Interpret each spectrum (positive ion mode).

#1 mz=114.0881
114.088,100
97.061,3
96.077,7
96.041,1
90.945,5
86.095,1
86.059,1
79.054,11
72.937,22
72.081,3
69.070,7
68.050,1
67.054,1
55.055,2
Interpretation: Neutral losses: NH3 to 97.061, H2O to 96.077. It comes off at 310 s.

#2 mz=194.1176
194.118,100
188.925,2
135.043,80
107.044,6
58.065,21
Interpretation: [M]+ of C11H16NO2; best candidate, uncertain: (4-carboxyphenyl)methyl-trimethylazanium, C[N+](C)(C)Cc1ccc(C(=O)O)cc1. It comes off at 310 s.
Chance of each structure for C11H16NO2 [M]+: (4-carboxyphenyl)methyl-trimethylazanium, C[N+](C)(C)Cc1ccc(C(=O)O)cc1: 0.58 | (3-carboxyphenyl)methyl-trimethylazanium, C[N+](C)(C)Cc1cccc(C(=O)O)c1: 0.06 | not listed: 0.36
Peaks: 58.065 C3H8N+ (C8H8O2 lost) | 135.043 C8H7O2+ (C3H9N lost) | 194.118 C11H16NO2+ (precursor)

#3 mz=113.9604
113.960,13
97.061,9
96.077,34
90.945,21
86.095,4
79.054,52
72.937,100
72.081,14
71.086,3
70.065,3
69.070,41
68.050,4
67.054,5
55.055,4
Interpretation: No confident match or formula. It comes off at 310 s.

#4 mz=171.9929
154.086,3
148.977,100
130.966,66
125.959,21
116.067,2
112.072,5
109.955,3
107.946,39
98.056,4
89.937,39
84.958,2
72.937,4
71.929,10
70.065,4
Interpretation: Reads as inorganic or metal-containing ion. It comes off at 310 s.

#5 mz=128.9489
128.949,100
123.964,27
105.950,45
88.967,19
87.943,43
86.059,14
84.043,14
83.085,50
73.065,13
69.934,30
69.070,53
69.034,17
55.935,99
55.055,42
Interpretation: Not annotated. It comes off at 311 s.

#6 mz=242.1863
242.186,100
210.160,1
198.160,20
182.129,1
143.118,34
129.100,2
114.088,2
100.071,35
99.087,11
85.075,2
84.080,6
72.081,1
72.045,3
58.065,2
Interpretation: Best ion formula, uncertain: C12H24N3O2+. Another ion of the same compound would help confirm this. It comes off at 311 s.
Peaks: 58.065 C3H8N+ (C9H16N2O2 lost) | 72.045 C3H6NO+ (C9H18N2O lost) | 84.080 C5H10N+ (C7H14N2O2 lost) | 85.075 C4H9N2+ (C8H15NO2 lost) | 143.118 C7H15N2O+ (C5H9NO lost) | 198.160 C10H20N3O+ (C2H4O lost) | 242.186 C12H24N3O2+ (precursor)

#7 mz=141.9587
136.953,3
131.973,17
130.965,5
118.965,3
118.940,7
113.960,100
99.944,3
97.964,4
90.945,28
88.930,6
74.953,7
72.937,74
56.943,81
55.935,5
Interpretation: Reads as inorganic or metal-containing ion. It comes off at 312 s.

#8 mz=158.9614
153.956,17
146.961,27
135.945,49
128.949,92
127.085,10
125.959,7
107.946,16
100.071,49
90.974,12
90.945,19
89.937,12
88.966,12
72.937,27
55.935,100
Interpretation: Reads as inorganic or metal-containing ion. It comes off at 313 s.

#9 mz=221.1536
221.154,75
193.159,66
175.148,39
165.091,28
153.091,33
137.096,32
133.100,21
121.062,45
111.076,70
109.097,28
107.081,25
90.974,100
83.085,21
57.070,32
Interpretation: Likely formula C14H20O2 ([M+H]+, ion C14H21O2+). It comes off at 313 s.
Chance of each structure for C14H20O2 [M+H]+: 2,6-Di-tert-butyl-1,4-benzoquinone, CC(C)(C)C1=CC(=O)C=C(C(C)(C)C)C1=O: 0.22 | 3,5-Di-tert-butyl-o-benzoquinone, CC(C)(C)C1=CC(=O)C(=O)C(C(C)(C)C)=C1: 0.07 | CC(C)(C)C1=CC(=O)C(C(C)(C)C)=CC1=O: 0.05 | not listed: 0.66
Peaks: 57.070 C4H9+ (C10H12O2 lost) | 83.085 C6H11+ (C8H10O2 lost) | 133.100 C10H13+ (C4H8O2 lost) | 137.096 C9H13O+ (C5H8O lost) | 153.091 C9H13O2+ (C5H8 lost) | 165.091 C10H13O2+ (C4H8 lost) | 175.148 C13H19+ (CH2O2 lost) | 193.159 C13H21O+ (CO lost) | 221.154 C14H21O2+ (precursor)

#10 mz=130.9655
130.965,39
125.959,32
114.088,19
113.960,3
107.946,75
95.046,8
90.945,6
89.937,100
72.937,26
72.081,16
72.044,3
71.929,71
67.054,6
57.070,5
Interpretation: Reads as inorganic or metal-containing ion. It comes off at 313 s.

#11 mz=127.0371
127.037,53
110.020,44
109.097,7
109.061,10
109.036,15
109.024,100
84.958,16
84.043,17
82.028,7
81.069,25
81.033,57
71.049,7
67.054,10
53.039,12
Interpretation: Low-mass fragments fit 82.028 C4H4NO+, 81.033 C5H5O+, 71.049 C4H7O+. It comes off at 314 s.

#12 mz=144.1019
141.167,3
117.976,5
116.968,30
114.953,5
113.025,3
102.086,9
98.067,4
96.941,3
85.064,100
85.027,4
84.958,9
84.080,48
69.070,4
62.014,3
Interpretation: The ion is C7H14NO2+. This scan alone may not settle the call. It comes off at 314 s.
Peaks: 69.070 C5H9+ (C2H5NO2 lost) | 84.080 C5H10N+ (C2H4O2 lost) | 85.064 C5H9O+ (C2H5NO lost)

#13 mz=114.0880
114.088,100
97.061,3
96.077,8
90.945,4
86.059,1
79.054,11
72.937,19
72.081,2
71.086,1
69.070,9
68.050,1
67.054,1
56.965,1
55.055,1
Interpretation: Neutral losses: NH3 to 97.061, H2O to 96.077. It comes off at 314 s.

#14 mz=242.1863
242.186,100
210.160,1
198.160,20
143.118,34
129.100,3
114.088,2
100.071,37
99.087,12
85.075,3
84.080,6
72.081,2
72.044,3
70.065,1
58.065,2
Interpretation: Best ion formula, uncertain: C12H24N3O2+. Another ion of the same compound would help confirm this. It comes off at 316 s.
Peaks: 58.065 C3H8N+ (C9H16N2O2 lost) | 72.044 C3H6NO+ (C9H18N2O lost) | 72.081 C4H10N+ (C8H14N2O2 lost) | 84.080 C5H10N+ (C7H14N2O2 lost) | 85.075 C4H9N2+ (C8H15NO2 lost) | 143.118 C7H15N2O+ (C5H9NO lost) | 198.160 C10H20N3O+ (C2H4O lost) | 242.186 C12H24N3O2+ (precursor)

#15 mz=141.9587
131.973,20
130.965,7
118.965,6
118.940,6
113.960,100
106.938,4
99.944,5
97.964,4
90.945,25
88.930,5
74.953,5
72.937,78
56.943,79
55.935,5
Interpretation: Reads as inorganic or metal-containing ion. It comes off at 316 s.

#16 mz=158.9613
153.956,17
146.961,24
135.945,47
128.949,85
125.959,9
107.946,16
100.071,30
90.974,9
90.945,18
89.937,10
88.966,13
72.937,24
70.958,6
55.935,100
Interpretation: Reads as inorganic or metal-containing ion. It comes off at 318 s.

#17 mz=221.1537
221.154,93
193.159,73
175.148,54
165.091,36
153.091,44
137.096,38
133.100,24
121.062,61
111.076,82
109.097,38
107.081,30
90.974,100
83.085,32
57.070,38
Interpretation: Likely formula C14H20O2 ([M+H]+, ion C14H21O2+). It comes off at 318 s.
Chance of each structure for C14H20O2 [M+H]+: 2,6-Di-tert-butyl-1,4-benzoquinone, CC(C)(C)C1=CC(=O)C=C(C(C)(C)C)C1=O: 0.22 | 3,5-Di-tert-butyl-o-benzoquinone, CC(C)(C)C1=CC(=O)C(=O)C(C(C)(C)C)=C1: 0.07 | CC(C)(C)C1=CC(=O)C(C(C)(C)C)=CC1=O: 0.05 | not listed: 0.66
Peaks: 57.070 C4H9+ (C10H12O2 lost) | 83.085 C6H11+ (C8H10O2 lost) | 133.100 C10H13+ (C4H8O2 lost) | 137.096 C9H13O+ (C5H8O lost) | 153.091 C9H13O2+ (C5H8 lost) | 165.091 C10H13O2+ (C4H8 lost) | 175.148 C13H19+ (CH2O2 lost) | 193.159 C13H21O+ (CO lost) | 221.154 C14H21O2+ (precursor)

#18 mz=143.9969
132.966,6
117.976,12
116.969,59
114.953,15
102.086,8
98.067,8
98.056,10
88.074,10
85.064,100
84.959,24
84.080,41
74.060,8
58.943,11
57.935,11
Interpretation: Reads as inorganic or metal-containing ion. This scan alone may not settle the call. It comes off at 319 s.

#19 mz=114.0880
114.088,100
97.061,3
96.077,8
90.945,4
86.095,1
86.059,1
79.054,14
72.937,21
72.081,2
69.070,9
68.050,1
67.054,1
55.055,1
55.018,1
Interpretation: Neutral losses: NH3 to 97.061, H2O to 96.077. It comes off at 319 s.

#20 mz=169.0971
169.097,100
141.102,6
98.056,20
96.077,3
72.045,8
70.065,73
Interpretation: [M+H]+ of C8H12N2O2, probably Cyclo(-Ala-Pro), CC1N=C(O)C2CCCN2C1=O. Likely class: Carboxylic acids and derivatives. It comes off at 320 s.
Chance of each structure for C8H12N2O2 [M+H]+: Cyclo(-Ala-Pro), CC1N=C(O)C2CCCN2C1=O: 0.71 | not listed: 0.29
Peaks: 70.065 C4H8N+ pyrrolinium (proline/pyrrolidine immonium) | 72.045 C3H6NO+ (C5H7NO lost) | 141.102 C7H13N2O+ (CO lost) | 169.097 C8H13N2O2+ (precursor)

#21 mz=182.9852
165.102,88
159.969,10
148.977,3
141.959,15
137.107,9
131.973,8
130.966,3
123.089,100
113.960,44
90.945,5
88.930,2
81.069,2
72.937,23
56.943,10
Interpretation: Reads as inorganic or metal-containing ion. This scan alone may not settle the call. It comes off at 320 s.

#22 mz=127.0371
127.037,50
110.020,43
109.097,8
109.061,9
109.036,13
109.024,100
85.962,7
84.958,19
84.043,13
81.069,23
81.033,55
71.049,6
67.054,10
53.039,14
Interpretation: Low-mass fragments fit 81.033 C5H5O+, 71.049 C4H7O+. It comes off at 320 s.

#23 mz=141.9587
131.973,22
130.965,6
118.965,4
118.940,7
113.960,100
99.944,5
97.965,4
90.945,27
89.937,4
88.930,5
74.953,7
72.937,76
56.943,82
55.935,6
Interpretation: Reads as inorganic or metal-containing ion. It comes off at 321 s.

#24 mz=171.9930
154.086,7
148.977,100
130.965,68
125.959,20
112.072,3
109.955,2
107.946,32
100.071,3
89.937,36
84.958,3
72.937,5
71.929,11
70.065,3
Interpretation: Reads as inorganic or metal-containing ion. It comes off at 321 s.

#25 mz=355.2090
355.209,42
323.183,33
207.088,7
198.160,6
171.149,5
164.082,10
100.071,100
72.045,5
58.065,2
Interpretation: Neutral losses: CH4O to 323.183. Low-mass fragments fit 72.045 C3H6NO+. It comes off at 322 s.

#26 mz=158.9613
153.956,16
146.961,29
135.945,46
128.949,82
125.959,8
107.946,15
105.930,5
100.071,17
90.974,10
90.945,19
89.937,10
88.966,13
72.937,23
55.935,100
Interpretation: Reads as inorganic or metal-containing ion. It comes off at 322 s.

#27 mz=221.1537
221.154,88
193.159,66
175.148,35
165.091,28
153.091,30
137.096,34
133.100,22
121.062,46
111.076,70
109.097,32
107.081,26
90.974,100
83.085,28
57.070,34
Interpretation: Likely formula C14H20O2 ([M+H]+, ion C14H21O2+). It comes off at 323 s.
Chance of each structure for C14H20O2 [M+H]+: 2,6-Di-tert-butyl-1,4-benzoquinone, CC(C)(C)C1=CC(=O)C=C(C(C)(C)C)C1=O: 0.22 | 3,5-Di-tert-butyl-o-benzoquinone, CC(C)(C)C1=CC(=O)C(=O)C(C(C)(C)C)=C1: 0.07 | CC(C)(C)C1=CC(=O)C(C(C)(C)C)=CC1=O: 0.05 | not listed: 0.66
Peaks: 57.070 C4H9+ (C10H12O2 lost) | 83.085 C6H11+ (C8H10O2 lost) | 133.100 C10H13+ (C4H8O2 lost) | 137.096 C9H13O+ (C5H8O lost) | 153.091 C9H13O2+ (C5H8 lost) | 165.091 C10H13O2+ (C4H8 lost) | 175.148 C13H19+ (CH2O2 lost) | 193.159 C13H21O+ (CO lost) | 221.154 C14H21O2+ (precursor)

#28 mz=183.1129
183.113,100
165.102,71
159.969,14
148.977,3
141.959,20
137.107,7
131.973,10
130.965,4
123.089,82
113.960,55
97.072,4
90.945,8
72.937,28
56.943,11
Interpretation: Best ion formula, uncertain: C9H15N2O2+. Some main peaks are unassigned, so the spectrum may be mixed. It comes off at 323 s.

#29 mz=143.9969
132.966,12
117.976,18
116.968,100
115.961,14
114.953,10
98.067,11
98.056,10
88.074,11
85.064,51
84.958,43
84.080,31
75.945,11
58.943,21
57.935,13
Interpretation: Reads as inorganic or metal-containing ion. This scan alone may not settle the call. It comes off at 323 s.

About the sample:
Organism: Caenorhabditis elegans
MS platform: Q Exactive HF
Study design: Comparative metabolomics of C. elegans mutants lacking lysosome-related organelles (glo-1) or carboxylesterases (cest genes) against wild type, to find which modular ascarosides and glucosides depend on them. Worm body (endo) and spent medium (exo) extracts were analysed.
Preparation in this study: Methanol extraction of lyophilized worm pellets or spent medium; Vanquish UHPLC, Hypersil GOLD C18, water-acetonitrile with 0.1% formic acid; Q Exactive HF, positive mode, MS2 acquisition.
Method: positive ion mode
Material: spent medium (exo-metabolome)
Genotype: cest-33 mutant
Project: Modular metabolite assembly in C. elegans depends on carboxylesterases and formation of lysosome-related organelles
Accession: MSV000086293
